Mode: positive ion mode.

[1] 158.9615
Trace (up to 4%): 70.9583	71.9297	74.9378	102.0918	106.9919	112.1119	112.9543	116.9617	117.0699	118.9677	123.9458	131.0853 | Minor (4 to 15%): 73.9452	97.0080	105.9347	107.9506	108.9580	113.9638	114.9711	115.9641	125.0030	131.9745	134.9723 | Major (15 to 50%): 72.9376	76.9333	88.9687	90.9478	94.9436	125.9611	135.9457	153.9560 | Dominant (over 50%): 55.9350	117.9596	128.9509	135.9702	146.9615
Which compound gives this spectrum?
Reads as inorganic or metal-containing ion. It comes off at 5.9 min.

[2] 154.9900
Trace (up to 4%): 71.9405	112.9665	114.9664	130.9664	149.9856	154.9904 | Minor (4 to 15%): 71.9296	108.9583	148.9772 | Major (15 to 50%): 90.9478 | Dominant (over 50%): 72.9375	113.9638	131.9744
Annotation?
Reads as inorganic or metal-containing ion. It comes off at 5.9 min.

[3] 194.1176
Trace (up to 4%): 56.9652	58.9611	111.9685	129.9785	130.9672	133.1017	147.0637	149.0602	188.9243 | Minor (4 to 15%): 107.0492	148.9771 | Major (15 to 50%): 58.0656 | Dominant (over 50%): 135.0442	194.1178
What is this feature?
Tentatively (4-carboxyphenyl)methyl-trimethylazanium, C[N+](C)(C)Cc1ccc(C(=O)O)cc1 (C11H16NO2, [M]+). It comes off at 5.9 min.
Structure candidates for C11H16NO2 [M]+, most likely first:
(4-carboxyphenyl)methyl-trimethylazanium, C[N+](C)(C)Cc1ccc(C(=O)O)cc1: 0.57
(3-carboxyphenyl)methyl-trimethylazanium, C[N+](C)(C)Cc1cccc(C(=O)O)c1: 0.06
other: 0.37
Assigned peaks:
58.0656 C3H8N+
107.0492 C7H7O+
135.0442 C8H7O2+
194.1178 precursor

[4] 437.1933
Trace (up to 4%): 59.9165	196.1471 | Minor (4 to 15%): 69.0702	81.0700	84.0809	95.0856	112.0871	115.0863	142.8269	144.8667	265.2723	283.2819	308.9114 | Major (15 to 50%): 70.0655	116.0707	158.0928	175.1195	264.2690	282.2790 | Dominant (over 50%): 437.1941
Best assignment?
By mass alone: 116.0707 C5H10NO2+, 115.0863 C5H11N2O+, 112.0871 C5H10N3+, 95.0856 C7H11+, 84.0809 C5H10N+, 81.0700 C6H9+, 70.0655 C4H8N+, 69.0702 C5H9+. It comes off at 5.9 min.

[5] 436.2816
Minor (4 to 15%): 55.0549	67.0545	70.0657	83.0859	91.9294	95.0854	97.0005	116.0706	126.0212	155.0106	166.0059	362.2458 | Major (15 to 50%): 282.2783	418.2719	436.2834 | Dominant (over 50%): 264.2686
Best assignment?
A weak lead: LPE O-16:2, C21H42NO6P, [M+H]+. It comes off at 5.9 min.
Assigned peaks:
55.0549 C4H7+
67.0545 C5H7+
70.0657 C4H8N+
83.0859 C6H11+
95.0854 C7H11+
116.0706 C5H10NO2+
155.0106 C3H8O5P+
264.2686 C18H34N+
282.2783 C18H36NO+
362.2458 C18H37NO4P+
418.2719 C21H41NO5P+
436.2834 precursor

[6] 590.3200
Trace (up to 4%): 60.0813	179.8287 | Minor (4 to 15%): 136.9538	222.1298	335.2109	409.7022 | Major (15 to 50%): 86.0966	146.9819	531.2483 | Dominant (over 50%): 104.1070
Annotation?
A weak lead: LPC 22:6, C30H50NO7P, [M+Na]+. It comes off at 6.0 min.
Assigned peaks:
86.0966 C5H12N+
104.1070 C5H14NO+
146.9819 C2H5NaO4P+
531.2483 C27H41NaO7P+

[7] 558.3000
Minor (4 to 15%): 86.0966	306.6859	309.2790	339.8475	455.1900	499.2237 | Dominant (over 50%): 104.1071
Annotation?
By mass alone: 104.1071 C5H14NO+, 86.0966 C5H12N+. It comes off at 6.0 min.

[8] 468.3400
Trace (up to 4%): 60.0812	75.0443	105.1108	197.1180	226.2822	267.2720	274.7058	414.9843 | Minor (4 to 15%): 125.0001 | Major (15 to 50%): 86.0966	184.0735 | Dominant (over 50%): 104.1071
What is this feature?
By mass alone: 104.1071 C5H14NO+, 86.0966 C5H12N+. It comes off at 6.0 min.

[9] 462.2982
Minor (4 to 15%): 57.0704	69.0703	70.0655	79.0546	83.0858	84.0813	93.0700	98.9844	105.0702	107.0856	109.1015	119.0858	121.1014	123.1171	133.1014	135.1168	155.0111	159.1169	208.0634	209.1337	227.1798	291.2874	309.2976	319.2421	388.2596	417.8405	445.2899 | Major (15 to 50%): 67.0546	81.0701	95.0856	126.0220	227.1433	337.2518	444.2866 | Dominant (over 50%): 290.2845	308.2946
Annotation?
Likely the lipid LPE O-18:3 (C23H44NO6P, [M+H]+). It comes off at 6.1 min.
Assigned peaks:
57.0704 C4H9+
67.0546 C5H7+
69.0703 C5H9+
70.0655 C4H8N+
79.0546 C6H7+
81.0701 C6H9+
83.0858 C6H11+
84.0813 C5H10N+
93.0700 C7H9+
95.0856 C7H11+
98.9844 H4O4P+
105.0702 C8H9+
107.0856 C8H11+
109.1015 C8H13+
119.0858 C9H11+
121.1014 C9H13+
123.1171 C9H15+
133.1014 C10H13+
135.1168 C10H15+
155.0111 C3H8O5P+
159.1169 C12H15+
209.1337 C16H17+
227.1433 C16H19O+
227.1798 C17H23+
290.2845 C20H36N+
308.2946 C20H38NO+
337.2518 C17H38O4P+
444.2866 C23H43NO5P+

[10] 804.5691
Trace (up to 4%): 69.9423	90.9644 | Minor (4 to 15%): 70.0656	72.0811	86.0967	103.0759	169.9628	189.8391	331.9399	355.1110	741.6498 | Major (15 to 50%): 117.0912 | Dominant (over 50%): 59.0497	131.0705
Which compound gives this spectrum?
Tentative composition C39H82NO15+. It comes off at 6.1 min.
Structure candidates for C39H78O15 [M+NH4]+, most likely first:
CC(O)COC(C)COC(C)COC(C)COC(C)COC(C)COC(C)COC(C)COC(C)COC(C)COC(C)COC(C)COC(C)C(=O)O (in silico): 0.11
CC(O)COC(C)COC(C)COC(C)COC(C)COC(C)COC(C)COC(C)COC(C)COC(C)COC(C)COC(C)COCCC(=O)O: 0.06
other: 0.83
Assigned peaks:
59.0497 C3H7O+
103.0759 C5H11O2+
117.0912 C6H13O2+
131.0705 C6H11O3+

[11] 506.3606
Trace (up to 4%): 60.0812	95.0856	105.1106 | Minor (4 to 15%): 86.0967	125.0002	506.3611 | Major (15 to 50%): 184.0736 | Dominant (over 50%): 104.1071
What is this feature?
Likely the lipid LPC O-18:2 (C26H52NO6P, [M+H]+). It comes off at 6.1 min.
Assigned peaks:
86.0967 C5H12N+
104.1071 C5H14NO+
125.0002 C2H6O4P+
184.0736 C5H15NO4P+
506.3611 precursor

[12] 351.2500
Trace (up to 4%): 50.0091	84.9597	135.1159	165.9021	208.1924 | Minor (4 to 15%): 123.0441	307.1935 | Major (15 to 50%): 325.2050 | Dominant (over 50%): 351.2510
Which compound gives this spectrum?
Tentative composition C19H36NaO4+. This scan alone may not settle the call. It comes off at 6.1 min.

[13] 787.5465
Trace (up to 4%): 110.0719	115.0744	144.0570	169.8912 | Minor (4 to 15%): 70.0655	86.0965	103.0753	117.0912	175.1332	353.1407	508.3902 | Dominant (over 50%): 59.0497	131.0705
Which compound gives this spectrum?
Tentative composition C46H79N2O4S2+. This ion alone may not settle the call. It comes off at 6.1 min.
Assigned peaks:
59.0497 C3H7O+
70.0655 C4H8N+
86.0965 C5H12N+
103.0753 C5H11O2+
117.0912 C6H13O2+
131.0705 C6H11O3+
175.1332 C9H19O3+
353.1407 C22H25S2+

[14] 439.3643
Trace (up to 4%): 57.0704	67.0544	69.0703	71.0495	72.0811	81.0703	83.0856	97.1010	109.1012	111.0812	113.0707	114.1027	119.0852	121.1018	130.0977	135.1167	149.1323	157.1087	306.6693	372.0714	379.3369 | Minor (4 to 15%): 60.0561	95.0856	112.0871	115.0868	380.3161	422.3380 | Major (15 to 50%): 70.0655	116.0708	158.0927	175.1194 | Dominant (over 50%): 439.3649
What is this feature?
A weak lead: FA 18:1 amide of arginine, C24H46N4O3, [M+H]+. It comes off at 6.1 min.
Assigned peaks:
69.0703 C5H9+
70.0655 C4H8N+
71.0495 C4H7O+
72.0811 C4H10N+
81.0703 C6H9+
83.0856 C6H11+
95.0856 C7H11+
97.1010 C7H13+
109.1012 C8H13+
112.0871 C5H10N3+
113.0707 C5H9N2O+
114.1027 C5H12N3+
115.0868 C5H11N2O+
116.0708 C5H10NO2+
121.1018 C9H13+
130.0977 C5H12N3O+
135.1167 C10H15+
157.1087 C6H13N4O+
158.0927 C6H12N3O2+
175.1194 C6H15N4O2+
380.3161 C23H42NO3+
422.3380 C24H44N3O3+
439.3649 precursor

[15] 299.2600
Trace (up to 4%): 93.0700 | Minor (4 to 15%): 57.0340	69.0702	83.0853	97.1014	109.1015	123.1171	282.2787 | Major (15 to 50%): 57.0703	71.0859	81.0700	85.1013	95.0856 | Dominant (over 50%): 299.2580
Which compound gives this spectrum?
A weak lead: MG 15:0, C18H36O4, [M+H-H2O]+. It comes off at 6.1 min.
Assigned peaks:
57.0340 C3H5O+
57.0703 C4H9+
69.0702 C5H9+
71.0859 C5H11+
81.0700 C6H9+
83.0853 C6H11+
85.1013 C6H13+
93.0700 C7H9+
95.0856 C7H11+
97.1014 C7H13+
109.1015 C8H13+
123.1171 C9H15+
299.2580 precursor

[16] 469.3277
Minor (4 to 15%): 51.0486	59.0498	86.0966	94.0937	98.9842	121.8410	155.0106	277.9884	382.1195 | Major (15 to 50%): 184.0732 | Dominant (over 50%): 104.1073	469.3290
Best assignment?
By mass alone: 104.1073 C5H14NO+, 86.0966 C5H12N+, 59.0498 C3H7O+. It comes off at 6.1 min.

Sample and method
Species: Mus musculus
Acquired on: Q Exactive
Preparation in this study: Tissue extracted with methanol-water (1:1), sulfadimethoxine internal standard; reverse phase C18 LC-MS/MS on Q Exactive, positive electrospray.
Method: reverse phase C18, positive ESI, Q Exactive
Extract: methanol-water (1:1)
Material: caecum
Study: ABX 3D Mouse Plates 1-16
Accession: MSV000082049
